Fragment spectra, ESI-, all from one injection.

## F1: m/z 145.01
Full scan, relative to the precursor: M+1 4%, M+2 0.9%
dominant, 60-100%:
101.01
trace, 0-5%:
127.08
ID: Best ion formula, uncertain: C5H5O5-. This scan alone may not settle the call. Observed at 448 s. CE 35.

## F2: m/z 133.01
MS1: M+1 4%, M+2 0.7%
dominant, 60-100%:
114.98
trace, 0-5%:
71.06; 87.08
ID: Best ion formula, uncertain: C4H5O5-. This scan alone may not settle the call. Observed at 449 s. CE 35.

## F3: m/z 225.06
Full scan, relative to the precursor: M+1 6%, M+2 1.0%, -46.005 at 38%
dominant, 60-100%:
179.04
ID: Best ion formula, uncertain: C7H13O8-. This scan alone may not settle the call. Observed at 449 s. CE 35.

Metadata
Listed for the study as a whole: Jatropha curcas, blank sample
Acquired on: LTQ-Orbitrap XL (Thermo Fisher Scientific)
Sample: isolate: KDRI2022_SE15_JC0001; dev stage: stage 1 (female flower-buds); organism: Jatropha curcas
Study: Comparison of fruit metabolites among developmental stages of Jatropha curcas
